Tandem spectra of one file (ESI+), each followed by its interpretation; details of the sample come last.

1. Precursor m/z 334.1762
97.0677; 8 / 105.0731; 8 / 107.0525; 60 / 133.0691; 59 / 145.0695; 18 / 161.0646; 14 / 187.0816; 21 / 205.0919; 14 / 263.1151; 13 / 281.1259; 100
Tentative composition C17H24N3O4+. This spectrum alone may not be enough to confirm it. Some main peaks are unassigned, so the spectrum may be mixed. Elutes at 272 s.

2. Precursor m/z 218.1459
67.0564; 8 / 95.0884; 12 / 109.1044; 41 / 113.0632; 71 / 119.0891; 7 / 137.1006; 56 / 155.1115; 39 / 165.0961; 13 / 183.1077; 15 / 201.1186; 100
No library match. No confident formula. Mass differences fit NH3 to 201.1186, H2O + NH3 to 183.1077. Elutes at 274 s.

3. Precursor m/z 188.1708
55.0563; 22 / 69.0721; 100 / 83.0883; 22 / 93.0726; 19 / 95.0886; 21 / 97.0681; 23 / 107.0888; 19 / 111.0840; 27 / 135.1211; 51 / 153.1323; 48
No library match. No confident formula. Mass differences fit H2O + NH3 to 153.1323. Elutes at 275 s.

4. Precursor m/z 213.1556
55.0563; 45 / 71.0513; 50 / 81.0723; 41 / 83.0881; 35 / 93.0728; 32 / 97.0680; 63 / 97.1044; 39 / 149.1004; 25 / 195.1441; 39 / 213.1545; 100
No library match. No confident formula. Mass differences fit H2O to 195.1441. Elutes at 288 s.

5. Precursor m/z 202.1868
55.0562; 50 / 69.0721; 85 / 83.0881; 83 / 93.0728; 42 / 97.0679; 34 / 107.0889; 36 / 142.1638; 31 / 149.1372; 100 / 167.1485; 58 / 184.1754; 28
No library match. No confident formula. Mass differences fit H2O to 184.1754, H2O + NH3 to 167.1485. Elutes at 298 s.

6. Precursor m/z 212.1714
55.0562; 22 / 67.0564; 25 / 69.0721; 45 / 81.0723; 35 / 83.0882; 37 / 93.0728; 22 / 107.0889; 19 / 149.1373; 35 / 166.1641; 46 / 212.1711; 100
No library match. No confident formula. Elutes at 313 s.

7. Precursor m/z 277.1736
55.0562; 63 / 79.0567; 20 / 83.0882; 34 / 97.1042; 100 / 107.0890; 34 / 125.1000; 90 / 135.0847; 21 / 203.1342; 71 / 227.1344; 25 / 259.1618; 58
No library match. No confident formula. Mass differences fit H2O to 259.1618. Elutes at 315 s.

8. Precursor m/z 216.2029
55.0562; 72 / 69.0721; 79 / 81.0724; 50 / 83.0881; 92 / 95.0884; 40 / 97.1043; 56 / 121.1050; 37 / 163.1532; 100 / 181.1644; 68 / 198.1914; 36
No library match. No confident formula. Mass differences fit H2O to 198.1914, H2O + NH3 to 181.1644. Elutes at 319 s.

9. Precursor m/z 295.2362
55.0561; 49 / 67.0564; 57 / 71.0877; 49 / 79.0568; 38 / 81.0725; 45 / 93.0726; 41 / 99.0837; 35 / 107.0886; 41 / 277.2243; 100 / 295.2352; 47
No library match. No confident formula. Mass differences fit H2O to 277.2243. Elutes at 344 s.

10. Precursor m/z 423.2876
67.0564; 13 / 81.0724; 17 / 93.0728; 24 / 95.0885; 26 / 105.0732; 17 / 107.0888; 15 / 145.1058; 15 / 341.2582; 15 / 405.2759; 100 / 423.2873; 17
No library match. Candidate ion formulas, none certain: C23H39N2O5+ (25% of fragment height). Mass differences fit H2O to 405.2759. Elutes at 358 s.

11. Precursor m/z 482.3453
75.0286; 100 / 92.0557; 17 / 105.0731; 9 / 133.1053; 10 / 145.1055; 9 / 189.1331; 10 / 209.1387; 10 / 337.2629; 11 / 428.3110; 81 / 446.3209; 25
Tentative composition C27H48NO6+. This scan alone may not settle the call. Some main peaks are unassigned, so the spectrum may be mixed. Elutes at 384 s.

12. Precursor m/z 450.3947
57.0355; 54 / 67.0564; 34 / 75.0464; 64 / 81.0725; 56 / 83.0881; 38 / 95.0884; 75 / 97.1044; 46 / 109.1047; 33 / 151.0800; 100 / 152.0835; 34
Tentative composition C28H52NO3+. Some main peaks are unassigned, so the spectrum may be mixed. Elutes at 501 s.

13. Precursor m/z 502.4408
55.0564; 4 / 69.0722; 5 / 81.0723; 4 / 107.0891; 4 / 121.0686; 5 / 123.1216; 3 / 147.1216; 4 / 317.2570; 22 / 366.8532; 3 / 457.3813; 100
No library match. Candidate ion formulas, none certain: C36H56N+ (31% of fragment height). Mass differences fit C2H7N to 457.3813. Elutes at 532 s.

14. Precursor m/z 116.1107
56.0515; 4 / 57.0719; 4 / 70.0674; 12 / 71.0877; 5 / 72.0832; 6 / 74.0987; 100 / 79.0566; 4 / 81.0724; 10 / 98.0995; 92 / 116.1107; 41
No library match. No confident formula. Mass differences fit H2O to 98.0995, H2O + NH3 to 81.0724. Elutes at 533 s.

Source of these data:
Sample origin: Mus musculus
Mass spectrometer: Q Exactive
Title: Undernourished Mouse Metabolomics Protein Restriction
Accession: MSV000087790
